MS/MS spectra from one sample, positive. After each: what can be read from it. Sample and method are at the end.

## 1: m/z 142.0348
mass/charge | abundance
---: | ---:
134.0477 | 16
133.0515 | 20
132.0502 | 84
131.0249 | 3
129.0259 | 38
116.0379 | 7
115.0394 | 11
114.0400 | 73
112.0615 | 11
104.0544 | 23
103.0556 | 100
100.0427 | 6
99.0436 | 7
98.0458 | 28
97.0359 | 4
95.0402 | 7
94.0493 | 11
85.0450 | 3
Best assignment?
Precursor loses CO to 114.0400, CO2 to 98.0458. RT = 60 s

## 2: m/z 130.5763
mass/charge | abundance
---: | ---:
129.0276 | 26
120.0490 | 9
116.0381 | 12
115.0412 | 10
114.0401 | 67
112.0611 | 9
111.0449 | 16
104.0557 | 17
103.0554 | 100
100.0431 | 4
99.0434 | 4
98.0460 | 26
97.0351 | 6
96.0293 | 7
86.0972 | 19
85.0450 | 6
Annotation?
No confident match or formula. RT = 61 s

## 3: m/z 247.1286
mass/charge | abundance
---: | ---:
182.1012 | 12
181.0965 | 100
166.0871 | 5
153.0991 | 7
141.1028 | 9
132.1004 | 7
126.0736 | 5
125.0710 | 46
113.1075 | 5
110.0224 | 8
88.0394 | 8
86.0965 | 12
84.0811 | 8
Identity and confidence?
[M+H]+ of C10H18N2O5; a weak lead is aspartylleucine, CC(C)CC(NC(=O)C(N)CC(=O)O)C(=O)O or something close to it. RT = 128 s.
Assigned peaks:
84.0811 = C5H10N+
86.0965 = C5H12N+
88.0394 = C3H6NO2+
113.1075 = C6H13N2+
125.0710 = C6H9N2O+
141.1028 = C7H13N2O+
166.0871 = C9H12NO2+ loss of CH7NO3
181.0965 = C9H13N2O2+ loss of CH6O3

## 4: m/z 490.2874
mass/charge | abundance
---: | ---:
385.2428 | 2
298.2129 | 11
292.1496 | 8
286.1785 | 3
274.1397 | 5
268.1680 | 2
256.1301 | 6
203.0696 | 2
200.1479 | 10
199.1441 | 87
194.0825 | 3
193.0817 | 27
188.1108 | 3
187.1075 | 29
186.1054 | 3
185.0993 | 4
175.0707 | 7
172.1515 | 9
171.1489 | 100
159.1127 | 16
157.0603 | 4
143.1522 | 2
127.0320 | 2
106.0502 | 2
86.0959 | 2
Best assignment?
Ion formula probably C21H40N5O8+. The call may need more than this one scan. RT = 190 s.
Assigned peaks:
157.0603 = C6H9N2O3+
159.1127 = C7H15N2O2+
171.1489 = C9H19N2O+
175.0707 = C6H11N2O4+
187.1075 = C8H15N2O3+
193.0817 = C6H13N2O5+
199.1441 = C10H19N2O2+
256.1301 = C11H18N3O4+
274.1397 = C11H20N3O5+
292.1496 = C11H22N3O6+
298.2129 = C15H28N3O3+

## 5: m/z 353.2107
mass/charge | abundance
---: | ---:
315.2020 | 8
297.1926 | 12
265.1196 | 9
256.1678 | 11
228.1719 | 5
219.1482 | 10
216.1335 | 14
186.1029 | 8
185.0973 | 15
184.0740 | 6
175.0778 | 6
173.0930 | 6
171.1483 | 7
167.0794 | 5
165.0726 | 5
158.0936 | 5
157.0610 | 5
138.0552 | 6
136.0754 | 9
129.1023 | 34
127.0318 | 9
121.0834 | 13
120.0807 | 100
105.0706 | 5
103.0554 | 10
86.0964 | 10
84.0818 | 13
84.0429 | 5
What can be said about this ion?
Low-mass fragments fit 138.0552 C7H8NO2+, 129.1023 C6H13N2O+, 120.0807 C8H10N+, 86.0964 C5H12N+. Commonly read as 120.0807 (phenylalanine immonium), though other structures fit. RT = 193 s

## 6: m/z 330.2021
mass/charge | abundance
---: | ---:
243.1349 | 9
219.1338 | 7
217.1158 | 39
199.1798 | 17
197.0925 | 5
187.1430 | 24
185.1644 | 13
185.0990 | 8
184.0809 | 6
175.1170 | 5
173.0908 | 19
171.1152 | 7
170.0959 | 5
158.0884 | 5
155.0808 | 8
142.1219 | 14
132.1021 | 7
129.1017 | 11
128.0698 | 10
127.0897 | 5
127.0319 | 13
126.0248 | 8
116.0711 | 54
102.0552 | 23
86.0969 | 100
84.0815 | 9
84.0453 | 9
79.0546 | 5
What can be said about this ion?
Ion C15H28N3O5+, likely [M+H]+ of C15H27N3O5; structure open. Class: Carboxylic acids and derivatives. RT = 194 s.
Ranked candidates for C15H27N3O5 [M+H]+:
Leu-Thr-Pro, CC(C)CC(N)C(=O)NC(C(=O)N1CCCC1C(=O)O)C(C)O: 0.21
Ile-Thr-Pro, CCC(C)C(N)C(=O)NC(C(=O)N1CCCC1C(=O)O)C(C)O: 0.14
Thr-Ile-Pro, CCC(C)C(NC(=O)C(N)C(C)O)C(=O)N1CCCC1C(=O)O: 0.09
Thr-Leu-Pro, CC(C)CC(NC(=O)C(N)C(C)O)C(=O)N1CCCC1C(=O)O: 0.07
Leu-Pro-Thr, CC(C)CC(N)C(=O)N1CCCC1C(=O)NC(C(=O)O)C(C)O: 0.05
not listed: 0.44
Assigned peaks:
79.0546 = C6H7+
84.0453 = C4H6NO+
84.0815 = C5H10N+
86.0969 = C5H12N+
102.0552 = C4H8NO2+
116.0711 = C5H10NO2+
128.0698 = C6H10NO2+
129.1017 = C6H13N2O+
132.1021 = C6H14NO2+
142.1219 = C8H16NO+
155.0808 = C7H11N2O2+
170.0959 = C12H12N+
185.1644 = C10H21N2O+
197.0925 = C9H13N2O3+
199.1798 = C11H23N2O+
219.1338 = C9H19N2O4+
243.1349 = C11H19N2O4+ loss of C4H9NO

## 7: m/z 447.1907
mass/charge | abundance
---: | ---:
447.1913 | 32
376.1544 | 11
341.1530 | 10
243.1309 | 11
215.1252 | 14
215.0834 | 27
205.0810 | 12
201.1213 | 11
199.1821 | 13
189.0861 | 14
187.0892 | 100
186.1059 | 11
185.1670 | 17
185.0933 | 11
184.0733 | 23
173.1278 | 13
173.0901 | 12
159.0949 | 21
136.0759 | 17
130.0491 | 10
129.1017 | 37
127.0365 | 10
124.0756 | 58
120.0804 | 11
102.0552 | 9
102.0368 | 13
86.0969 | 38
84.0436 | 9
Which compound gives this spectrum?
Ion formula probably C18H31N4O7S+. This ion alone may not settle the call. RT = 200 s.
Assigned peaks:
84.0436 = C4H6NO+
86.0969 = C5H12N+
102.0368 = C4H8NS+
102.0552 = C4H8NO2+
120.0804 = C8H10N+
124.0756 = C7H10NO+
129.1017 = C6H13N2O+
130.0491 = C5H8NO3+
136.0759 = C8H10NO+
159.0949 = C7H15N2S+
173.1278 = C8H17N2O2+
184.0733 = C9H12O4+•
186.1059 = C8H16N3S+
187.0892 = C8H15N2OS+
189.0861 = C7H13N2O4+
205.0810 = C7H13N2O5+
243.1309 = C6H19N4O6+
341.1530 = C16H25N2O4S+
376.1544 = C15H26N3O6S+ loss of C3H5NO
447.1913 = C18H31N4O7S+ precursor

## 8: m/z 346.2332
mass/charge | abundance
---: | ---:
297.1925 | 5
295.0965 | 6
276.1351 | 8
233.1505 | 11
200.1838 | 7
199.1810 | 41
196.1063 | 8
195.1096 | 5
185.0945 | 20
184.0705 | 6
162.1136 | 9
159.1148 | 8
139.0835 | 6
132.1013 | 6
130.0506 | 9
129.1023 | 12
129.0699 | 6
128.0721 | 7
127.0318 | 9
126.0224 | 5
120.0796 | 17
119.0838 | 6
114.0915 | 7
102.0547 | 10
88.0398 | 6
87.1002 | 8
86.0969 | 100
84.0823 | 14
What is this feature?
Ion formula probably C16H32N3O5+. RT = 204 s.
Ranked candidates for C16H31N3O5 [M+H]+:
Leu-Thr-Leu, CC(C)CC(N)C(=O)NC(C(=O)NC(CC(C)C)C(=O)O)C(C)O: 0.15
Ile-Ile-Thr, CCC(C)C(N)C(=O)NC(C(=O)NC(C(=O)O)C(C)O)C(C)CC: 0.06
Ile-Thr-Ile, CCC(C)C(N)C(=O)NC(C(=O)NC(C(=O)O)C(C)CC)C(C)O: 0.04
Leu-Leu-Thr, CC(C)CC(N)C(=O)NC(CC(C)C)C(=O)NC(C(=O)O)C(C)O: 0.04
not listed: 0.71
Assigned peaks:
86.0969 = C5H12N+
88.0398 = C3H6NO2+
102.0547 = C4H8NO2+
114.0915 = C6H12NO+
129.0699 = C10H9+
129.1023 = C6H13N2O+
130.0506 = C5H8NO3+
132.1013 = C6H14NO2+
185.0945 = C11H11N3+•
199.1810 = C11H23N2O+
233.1505 = C10H21N2O4+

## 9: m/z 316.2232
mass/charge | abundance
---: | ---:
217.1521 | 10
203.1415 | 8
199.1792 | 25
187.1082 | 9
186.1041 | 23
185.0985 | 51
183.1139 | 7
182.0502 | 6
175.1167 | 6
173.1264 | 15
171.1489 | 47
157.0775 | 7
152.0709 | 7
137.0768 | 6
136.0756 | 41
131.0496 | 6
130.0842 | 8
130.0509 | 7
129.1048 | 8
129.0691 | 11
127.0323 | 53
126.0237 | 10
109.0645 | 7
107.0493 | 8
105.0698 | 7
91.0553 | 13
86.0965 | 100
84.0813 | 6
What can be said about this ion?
Ion C15H30N3O4+, likely [M+H]+ of C15H29N3O4; structure open. This scan alone may not settle the call. RT = 212 s.
Assigned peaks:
84.0813 = C5H10N+
86.0965 = C5H12N+
105.0698 = C8H9+
107.0493 = C7H7O+
109.0645 = C7H9O+
129.0691 = C10H9+
131.0496 = C9H7O+
136.0756 = C8H10NO+
152.0709 = C8H10NO2+
171.1489 = C9H19N2O+

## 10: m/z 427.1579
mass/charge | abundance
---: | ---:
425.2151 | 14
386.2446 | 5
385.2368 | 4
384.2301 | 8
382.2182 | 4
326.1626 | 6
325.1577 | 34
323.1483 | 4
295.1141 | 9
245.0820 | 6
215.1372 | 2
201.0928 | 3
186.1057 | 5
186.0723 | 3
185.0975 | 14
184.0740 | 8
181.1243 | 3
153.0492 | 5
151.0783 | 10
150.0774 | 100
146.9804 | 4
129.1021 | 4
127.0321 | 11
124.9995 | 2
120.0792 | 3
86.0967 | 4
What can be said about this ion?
Ion C16H23N6O8+, likely [M+H]+ of C16H22N6O8; structure open. Class: Purine nucleosides. This scan alone may not settle the call. RT = 222 s.
Ranked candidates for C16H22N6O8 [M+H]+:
CC(O)C(NC(=O)N(C)c1ncnc2c1ncn2C1OC(CO)C(O)C1O)C(=O)O: 0.36
not listed: 0.64
Assigned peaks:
129.1021 = C6H13N2O+
150.0774 = C6H8N5+

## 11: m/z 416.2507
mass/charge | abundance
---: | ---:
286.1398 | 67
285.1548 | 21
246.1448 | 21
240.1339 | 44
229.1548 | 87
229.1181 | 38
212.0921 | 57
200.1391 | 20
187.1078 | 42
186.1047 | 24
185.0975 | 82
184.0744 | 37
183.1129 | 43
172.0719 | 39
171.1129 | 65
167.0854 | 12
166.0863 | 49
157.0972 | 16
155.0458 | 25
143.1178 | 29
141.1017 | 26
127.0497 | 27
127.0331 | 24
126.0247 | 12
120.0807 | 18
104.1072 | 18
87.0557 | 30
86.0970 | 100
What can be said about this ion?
Low-mass fragments fit 171.1129 C8H15N2O2+, 157.0972 C7H13N2O2+, 127.0497 C5H7N2O2+, 120.0807 C8H10N+, 104.1072 C5H14NO+, 87.0557 C3H7N2O+, 86.0970 C5H12N+. Commonly read as 120.0807 (phenylalanine immonium), 104.1072 (choline), though other structures fit. RT = 224 s

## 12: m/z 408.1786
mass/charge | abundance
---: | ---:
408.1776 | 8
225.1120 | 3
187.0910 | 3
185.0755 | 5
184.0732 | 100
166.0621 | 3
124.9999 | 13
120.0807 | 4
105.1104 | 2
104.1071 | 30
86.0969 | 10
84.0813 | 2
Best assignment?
Low-mass fragments fit 104.1071 C5H14NO+, 86.0969 C5H12N+. Commonly read as 104.1071 (choline), though other structures fit. RT = 229 s

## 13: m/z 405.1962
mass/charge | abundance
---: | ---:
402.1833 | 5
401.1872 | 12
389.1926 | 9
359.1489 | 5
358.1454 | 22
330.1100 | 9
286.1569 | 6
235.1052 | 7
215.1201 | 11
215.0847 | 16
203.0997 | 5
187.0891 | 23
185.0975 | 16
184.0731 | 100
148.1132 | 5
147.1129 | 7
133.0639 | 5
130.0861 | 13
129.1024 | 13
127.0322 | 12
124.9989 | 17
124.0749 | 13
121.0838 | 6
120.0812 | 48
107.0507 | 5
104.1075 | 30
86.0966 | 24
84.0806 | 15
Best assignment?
Low-mass fragments fit 147.1129 C6H15N2O2+, 129.1024 C6H13N2O+, 120.0812 C8H10N+, 104.1075 C5H14NO+, 86.0966 C5H12N+, 84.0806 C5H10N+. Commonly read as 120.0812 (phenylalanine immonium), 104.1075 (choline), 84.0806 (lysine or pipecolate immonium), though other structures fit. RT = 232 s

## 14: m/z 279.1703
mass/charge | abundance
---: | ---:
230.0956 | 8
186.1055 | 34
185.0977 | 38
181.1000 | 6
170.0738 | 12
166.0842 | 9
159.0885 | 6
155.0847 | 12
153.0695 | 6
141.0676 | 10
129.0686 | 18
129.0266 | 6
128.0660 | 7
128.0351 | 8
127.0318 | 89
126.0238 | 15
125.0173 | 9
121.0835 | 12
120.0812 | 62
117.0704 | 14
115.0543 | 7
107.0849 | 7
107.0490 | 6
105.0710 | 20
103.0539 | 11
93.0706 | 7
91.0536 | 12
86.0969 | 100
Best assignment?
Ion C15H23N2O3+, likely [M+H]+ of C15H22N2O3; structure open. RT = 234 s

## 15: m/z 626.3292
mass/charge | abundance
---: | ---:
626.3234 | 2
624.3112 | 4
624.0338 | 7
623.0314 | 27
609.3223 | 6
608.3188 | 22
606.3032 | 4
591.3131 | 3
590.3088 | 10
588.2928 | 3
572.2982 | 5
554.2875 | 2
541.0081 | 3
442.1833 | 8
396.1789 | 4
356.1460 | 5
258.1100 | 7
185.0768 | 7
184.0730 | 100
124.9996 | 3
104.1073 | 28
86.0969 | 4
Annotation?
Ion C28H53NO12P+, likely [M+H]+ of C28H52NO12P; structure open. RT = 235 s.
Assigned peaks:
86.0969 = C5H12N+
104.1073 = C5H14NO+
184.0730 = C5H15NO4P+
258.1100 = C8H21NO6P+
356.1460 = C13H27NO8P+
396.1789 = C16H31NO8P+
442.1833 = C17H33NO10P+
572.2982 = C28H47NO9P+ loss of 3 H2O
590.3088 = C28H49NO10P+ loss of 2 H2O
608.3188 = C28H51NO11P+ loss of H2O
626.3234 = C28H53NO12P+ precursor

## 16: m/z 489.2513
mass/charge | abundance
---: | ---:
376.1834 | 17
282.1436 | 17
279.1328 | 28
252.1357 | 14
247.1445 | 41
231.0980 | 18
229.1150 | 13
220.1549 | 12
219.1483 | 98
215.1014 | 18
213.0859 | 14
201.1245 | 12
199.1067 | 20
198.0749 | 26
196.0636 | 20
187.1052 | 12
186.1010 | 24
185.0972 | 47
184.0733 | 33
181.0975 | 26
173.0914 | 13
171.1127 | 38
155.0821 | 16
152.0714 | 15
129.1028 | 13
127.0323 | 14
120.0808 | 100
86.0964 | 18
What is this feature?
Low-mass fragments fit 173.0914 C7H13N2O3+, 152.0714 C8H10NO2+, 129.1028 C6H13N2O+, 120.0808 C8H10N+, 86.0964 C5H12N+. Commonly read as 120.0808 (phenylalanine immonium), though other structures fit. RT = 236 s

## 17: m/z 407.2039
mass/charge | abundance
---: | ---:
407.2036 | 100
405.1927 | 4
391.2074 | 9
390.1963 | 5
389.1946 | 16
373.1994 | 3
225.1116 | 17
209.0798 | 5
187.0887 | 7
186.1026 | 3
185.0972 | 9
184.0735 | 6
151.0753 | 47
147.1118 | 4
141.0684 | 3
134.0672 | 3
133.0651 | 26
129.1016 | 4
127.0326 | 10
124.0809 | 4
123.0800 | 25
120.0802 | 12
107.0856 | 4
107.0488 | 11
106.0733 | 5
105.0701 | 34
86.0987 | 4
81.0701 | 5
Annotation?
Precursor loses H2O to 389.1946. Low-mass fragments fit 120.0802 C8H10N+, 107.0856 C8H11+, 105.0701 C8H9+, 81.0701 C6H9+. Commonly read as 120.0802 (phenylalanine immonium), though other structures fit. RT = 242 s

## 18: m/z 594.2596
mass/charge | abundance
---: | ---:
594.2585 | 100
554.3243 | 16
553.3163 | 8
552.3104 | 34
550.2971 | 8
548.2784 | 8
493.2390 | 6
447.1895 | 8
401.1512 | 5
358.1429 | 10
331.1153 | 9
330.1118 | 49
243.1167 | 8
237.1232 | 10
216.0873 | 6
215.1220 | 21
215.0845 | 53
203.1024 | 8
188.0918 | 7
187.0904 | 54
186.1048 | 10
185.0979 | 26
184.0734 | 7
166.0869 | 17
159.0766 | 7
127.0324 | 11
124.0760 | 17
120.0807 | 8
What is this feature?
Low-mass fragments fit 166.0869 C9H12NO2+, 159.0766 C6H11N2O3+, 124.0760 C7H10NO+, 120.0807 C8H10N+. Commonly read as 120.0807 (phenylalanine immonium), though other structures fit. RT = 253 s

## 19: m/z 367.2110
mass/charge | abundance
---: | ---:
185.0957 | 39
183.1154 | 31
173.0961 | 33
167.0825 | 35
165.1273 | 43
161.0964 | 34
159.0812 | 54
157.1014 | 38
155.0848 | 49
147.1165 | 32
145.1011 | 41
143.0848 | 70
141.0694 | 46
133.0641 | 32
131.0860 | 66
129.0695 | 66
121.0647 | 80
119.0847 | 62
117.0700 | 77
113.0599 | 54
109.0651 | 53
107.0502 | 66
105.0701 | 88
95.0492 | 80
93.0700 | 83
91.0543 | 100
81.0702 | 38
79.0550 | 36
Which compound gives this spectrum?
Ion C20H31O6+, likely [M+H]+ of C20H30O6; structure open. RT = 259 s.
Assigned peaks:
79.0550 = C6H7+
81.0702 = C6H9+
91.0543 = C7H7+
93.0700 = C7H9+
95.0492 = C6H7O+
105.0701 = C8H9+
107.0502 = C7H7O+
109.0651 = C7H9O+
113.0599 = C6H9O2+
117.0700 = C9H9+
119.0847 = C9H11+
121.0647 = C8H9O+
129.0695 = C10H9+
131.0860 = C10H11+
133.0641 = C9H9O+
141.0694 = C11H9+
143.0848 = C11H11+
145.1011 = C11H13+
147.1165 = C11H15+
155.0848 = C12H11+
157.1014 = C12H13+
159.0812 = C11H11O+
161.0964 = C11H13O+
165.1273 = C11H17O+
173.0961 = C12H13O+
185.0957 = C13H13O+

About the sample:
Species: Halymenia
Mass spectrometer: maXis
Preparation in this study: 50% methanol/water extracts of dried seaweed; LC-MS/MS on a Bruker maXis qTOF.
Extract: 50% methanol/water
Material: seaweed thallus
Dataset: Macroalgae samples from Kona, HI
